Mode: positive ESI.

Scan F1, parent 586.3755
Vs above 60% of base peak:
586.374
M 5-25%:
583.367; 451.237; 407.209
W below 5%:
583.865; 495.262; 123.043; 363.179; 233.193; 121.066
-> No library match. No formula scored well. Observed at 465 s.

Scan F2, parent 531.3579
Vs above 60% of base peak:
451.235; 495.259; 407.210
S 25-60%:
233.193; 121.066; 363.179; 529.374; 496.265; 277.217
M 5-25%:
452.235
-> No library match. No formula scored well. Observed at 469 s.

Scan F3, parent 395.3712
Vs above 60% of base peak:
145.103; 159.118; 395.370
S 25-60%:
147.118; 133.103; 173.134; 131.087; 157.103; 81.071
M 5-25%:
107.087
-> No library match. No formula scored well. Fragments with one fitting formula: 159.118 C12H15+. Observed at 460 s.

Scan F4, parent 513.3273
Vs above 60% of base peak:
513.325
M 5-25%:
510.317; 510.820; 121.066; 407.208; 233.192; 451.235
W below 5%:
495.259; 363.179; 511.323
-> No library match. No formula scored well. Observed at 457 s.

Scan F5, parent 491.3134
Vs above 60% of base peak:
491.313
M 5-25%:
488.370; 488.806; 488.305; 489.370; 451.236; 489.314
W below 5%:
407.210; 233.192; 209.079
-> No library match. No formula scored well. Observed at 460 s.

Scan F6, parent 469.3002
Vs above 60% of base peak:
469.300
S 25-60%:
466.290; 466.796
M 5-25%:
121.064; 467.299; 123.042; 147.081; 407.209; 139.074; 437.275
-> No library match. No formula scored well. Neutral losses: CH4O to 437.275. Observed at 462 s.

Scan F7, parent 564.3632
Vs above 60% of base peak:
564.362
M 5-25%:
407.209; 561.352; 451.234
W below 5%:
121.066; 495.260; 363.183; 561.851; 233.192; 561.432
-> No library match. No formula scored well. Observed at 467 s.

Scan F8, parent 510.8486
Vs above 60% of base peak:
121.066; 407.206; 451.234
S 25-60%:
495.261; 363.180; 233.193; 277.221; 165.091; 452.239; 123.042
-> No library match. No formula scored well. Observed at 458 s.

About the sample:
Source: Homo sapiens
Mass spectrometer: maXis
Study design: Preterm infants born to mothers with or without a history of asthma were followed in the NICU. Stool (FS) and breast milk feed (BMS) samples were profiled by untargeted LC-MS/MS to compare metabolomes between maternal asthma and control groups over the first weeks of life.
Method: C18 RP-UHPLC, positive mode, Bruker maXis
Material: infant stool
Clinical group: preterm infant
Title: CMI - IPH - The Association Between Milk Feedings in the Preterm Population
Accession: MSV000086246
